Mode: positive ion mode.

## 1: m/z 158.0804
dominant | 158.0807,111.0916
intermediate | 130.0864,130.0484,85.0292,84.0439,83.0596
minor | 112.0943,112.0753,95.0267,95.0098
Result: Ion formula C7H12NO3+; adduct and structure open. RT = 16 s

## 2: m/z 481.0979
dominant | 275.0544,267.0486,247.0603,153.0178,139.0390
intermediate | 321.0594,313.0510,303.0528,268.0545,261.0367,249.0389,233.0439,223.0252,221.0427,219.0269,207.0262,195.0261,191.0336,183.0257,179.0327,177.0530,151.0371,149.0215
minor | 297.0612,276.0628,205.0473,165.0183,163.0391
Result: Ion C21H21O13+, likely [M+H]+ of C21H20O13; structure open. This scan alone may not settle the call. Estimated probability 0.80. RT = 46 s.
Annotated peaks: 139.0390 C7H7O3+; 149.0215 C8H5O3+; 151.0371 C8H7O3+; 153.0178 C7H5O4+; 163.0391 C9H7O3+; 165.0183 C8H5O4+; 177.0530 C10H9O3+; 179.0327 C9H7O4+; 191.0336 C10H7O4+; 205.0473 C11H9O4+; 207.0262 C10H7O5+; 219.0269 C11H7O5+; 221.0427 C11H9O5+; 233.0439 C12H9O5+; 247.0603 C13H11O5+; 249.0389 C12H9O6+; 261.0367 C13H9O6+; 267.0486 C12H11O7+; 275.0544 C14H11O6+; 297.0612 C13H13O8+ loss of C8H8O5; 321.0594 C15H13O8+ loss of C6H8O5
Possible structures for C21H20O13 [M+H]+ (probability): O=C1OC(C(O)CO)C2(O)Oc3cc(O)c4c(c3C12O)OC(c1cc(O)c(O)c(O)c1)C(O)C4 21%; none of these 79%

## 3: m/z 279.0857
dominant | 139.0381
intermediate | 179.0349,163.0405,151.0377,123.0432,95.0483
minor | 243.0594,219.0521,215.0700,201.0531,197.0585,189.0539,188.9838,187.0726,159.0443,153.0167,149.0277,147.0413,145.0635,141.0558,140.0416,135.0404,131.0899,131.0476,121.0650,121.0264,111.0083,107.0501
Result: Ion C14H15O6+, likely [M+H]+ of C14H14O6; structure open. Estimated probability 0.89. RT = 79 s.
Annotated peaks: 95.0483 C6H7O+ loss of C8H8O5; 107.0501 C7H7O+ loss of C7H8O5; 111.0083 C5H3O3+ loss of C9H12O3; 121.0650 C8H9O+ loss of C6H6O5; 123.0432 C7H7O2+ loss of C7H8O4; 139.0381 C7H7O3+ loss of C7H8O3; 145.0635 C10H9O+ loss of C4H6O5; 151.0377 C8H7O3+ loss of C6H8O3; 153.0167 C7H5O4+ loss of C7H10O2; 159.0443 C10H7O2+ loss of C4H8O4; 189.0539 C11H9O3+ loss of C3H6O3; 197.0585 C13H9O2+ loss of CH6O4; 201.0531 C12H9O3+ loss of C2H6O3; 215.0700 C13H11O3+ loss of CH2O2 + H2O

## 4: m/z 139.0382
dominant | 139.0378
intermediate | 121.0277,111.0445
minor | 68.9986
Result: Ion C7H7O3+, likely [M+H]+ of C7H6O3; structure open. Estimated probability 0.88. RT = 89 s.
Annotated peaks: 111.0445 C6H7O2+ loss of CO; 121.0277 C7H5O2+ loss of H2O; 139.0378 C7H7O3+ precursor
Possible structures for C7H6O3 [M+H]+ (probability): 6aH-cyclopenta[d][1,3]dioxole-6-carbaldehyde, O=CC1=CC=C2OCOC12 30%; 2,4-Dihydroxybenzaldehyde, O=Cc1ccc(O)cc1O 15%; 2H-furo[3,2-b]pyran-6-ol, OC1=COC2=CCOC2=C1 7%; none of these 48%

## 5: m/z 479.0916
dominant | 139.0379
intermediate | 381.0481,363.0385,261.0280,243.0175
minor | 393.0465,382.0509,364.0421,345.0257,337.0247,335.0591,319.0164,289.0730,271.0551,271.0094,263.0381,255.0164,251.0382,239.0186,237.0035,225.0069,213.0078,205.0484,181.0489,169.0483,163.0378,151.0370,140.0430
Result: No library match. Tentative formulas, best first: C20H19N2O12+ 0.15. RT = 92 s

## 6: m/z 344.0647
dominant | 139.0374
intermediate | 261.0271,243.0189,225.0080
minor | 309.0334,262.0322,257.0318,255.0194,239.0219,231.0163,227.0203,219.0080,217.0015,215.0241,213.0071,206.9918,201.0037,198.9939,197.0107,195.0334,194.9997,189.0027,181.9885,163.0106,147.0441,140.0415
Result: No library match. No formula scored well. RT = 94 s

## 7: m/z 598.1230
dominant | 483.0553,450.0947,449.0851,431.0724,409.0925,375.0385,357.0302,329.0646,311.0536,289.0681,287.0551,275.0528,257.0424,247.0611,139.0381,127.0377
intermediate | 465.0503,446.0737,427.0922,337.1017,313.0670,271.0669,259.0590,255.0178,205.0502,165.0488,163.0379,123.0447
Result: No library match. Tentative formulas, best first: C28H24NO14+ 0.10. Fragments with one fitting formula: 123.0447 C7H7O2+. RT = 172 s

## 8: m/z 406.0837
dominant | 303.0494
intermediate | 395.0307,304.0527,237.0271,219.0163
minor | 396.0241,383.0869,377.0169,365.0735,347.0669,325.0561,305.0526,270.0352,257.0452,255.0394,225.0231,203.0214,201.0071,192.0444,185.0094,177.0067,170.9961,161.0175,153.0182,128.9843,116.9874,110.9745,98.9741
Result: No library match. Tentative formulas, best first: C12H24NO10S2+ 0.09; C21H16N3O4S+ 0.09. RT = 222 s

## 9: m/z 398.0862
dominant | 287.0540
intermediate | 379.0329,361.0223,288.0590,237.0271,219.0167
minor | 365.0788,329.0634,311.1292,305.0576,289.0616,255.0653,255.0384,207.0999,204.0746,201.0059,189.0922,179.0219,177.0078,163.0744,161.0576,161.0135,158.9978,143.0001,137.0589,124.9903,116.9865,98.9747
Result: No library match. Tentative formulas, best first: C12H20N3O10S+ 0.10. RT = 231 s

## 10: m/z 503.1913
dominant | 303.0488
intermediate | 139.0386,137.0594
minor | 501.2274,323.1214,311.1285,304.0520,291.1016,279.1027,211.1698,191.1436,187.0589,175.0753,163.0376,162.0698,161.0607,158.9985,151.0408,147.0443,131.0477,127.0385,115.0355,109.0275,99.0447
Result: Tentatively Dehydrodiconiferyl alcohol 4-O-beta-D-glucopyranoside, COc1cc(C2Oc3c(OC)cc(C=CCO)cc3C2CO)ccc1OC1OC(CO)C(O)C(O)C1O or a related isomer (C26H32O11, [M+H-H2O]+). Likely class: 2-arylbenzofuran flavonoids. This scan alone may not settle the call. Estimated probability 0.59. RT = 244 s.
Annotated peaks: 127.0385 C6H7O3+; 137.0594 C8H9O2+; 139.0386 C7H7O3+; 175.0753 C11H11O2+; 187.0589 C8H11O5+; 211.1698 C13H23O2+; 303.0488 C15H11O7+
Possible structures for C26H32O11 [M+H-H2O]+ (probability): Dehydrodiconiferyl alcohol 4-O-beta-D-glucopyranoside, COc1cc(C2Oc3c(OC)cc(C=CCO)cc3C2CO)ccc1OC1OC(CO)C(O)C(O)C1O 59%; COc1cc(C2Oc3c(OC)cc(C=CCOC4OC(CO)C(O)C(O)C4O)cc3C2CO)ccc1O 4%; none of these 37%

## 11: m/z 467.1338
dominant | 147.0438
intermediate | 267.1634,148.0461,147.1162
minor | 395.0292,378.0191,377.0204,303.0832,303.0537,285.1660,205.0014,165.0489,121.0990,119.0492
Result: Ion formula probably C25H23O9+. This scan alone may not settle the call. Estimated probability 0.83. RT = 271 s.
Annotated peaks: 119.0492 C8H7O+; 147.0438 C9H7O2+; 147.1162 C11H15+; 303.0832 C16H15O6+ loss of C9H8O3

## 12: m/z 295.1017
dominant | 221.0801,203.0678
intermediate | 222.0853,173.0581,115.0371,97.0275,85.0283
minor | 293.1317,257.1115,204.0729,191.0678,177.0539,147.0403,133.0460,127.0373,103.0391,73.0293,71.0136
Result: Ion formula C11H19O9+; adduct and structure open. This scan alone may not settle the call. Much of the strong signal is not assigned to this ion. RT = 276 s

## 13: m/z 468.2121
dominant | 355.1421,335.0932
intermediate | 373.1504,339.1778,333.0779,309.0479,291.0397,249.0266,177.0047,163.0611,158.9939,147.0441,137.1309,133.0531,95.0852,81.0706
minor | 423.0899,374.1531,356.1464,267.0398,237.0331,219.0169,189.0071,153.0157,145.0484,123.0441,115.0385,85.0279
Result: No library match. No formula scored well. Fragments with one fitting formula: 115.0385 C5H7O3+, 95.0852 C7H11+, 81.0706 C6H9+. RT = 280 s

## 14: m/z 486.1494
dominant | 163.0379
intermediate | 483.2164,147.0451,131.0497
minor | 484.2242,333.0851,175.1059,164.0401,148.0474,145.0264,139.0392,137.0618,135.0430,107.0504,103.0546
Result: Ion formula probably C25H25O10+. The selected precursor is its M+1 isotope peak. Estimated probability 0.54. RT = 287 s

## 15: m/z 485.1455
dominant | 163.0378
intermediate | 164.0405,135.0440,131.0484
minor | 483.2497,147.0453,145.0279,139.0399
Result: Tentatively O=C(C=Cc1ccccc1)OC1CC(O)(C(=O)O)CC(OC(=O)C=Cc2ccc(O)c(O)c2)C1O or a related isomer (C25H24O10, [M+H]+). Likely class: Organooxygen compounds. Estimated probability 0.52. RT = 290 s.
Annotated peaks: 131.0484 C9H7O+; 135.0440 C8H7O2+; 139.0399 C7H7O3+; 145.0279 C9H5O2+; 163.0378 C9H7O3+
Possible structures for C25H24O10 [M+H]+ (probability): O=C(C=Cc1ccccc1)OC1CC(O)(C(=O)O)CC(OC(=O)C=Cc2ccc(O)c(O)c2)C1O 36%; O=C(C=Cc1ccc(O)c(O)c1)OC1CC(O)(C(=O)O)CC(O)C1OC(=O)C=Cc1ccccc1 (in silico) 6%; O=C(C=Cc1ccccc1)OC1CC(O)(C(=O)O)CC(O)C1OC(=O)C=Cc1ccc(O)c(O)c1 (in silico) 6%; none of these 52%

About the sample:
Source given for the study: food metagenome
Mass spectrometer: maXis
Extract: ethanol
Material: food and beverage
Method: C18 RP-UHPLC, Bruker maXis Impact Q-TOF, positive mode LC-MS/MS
Study: Global Foodomics dataset 3500
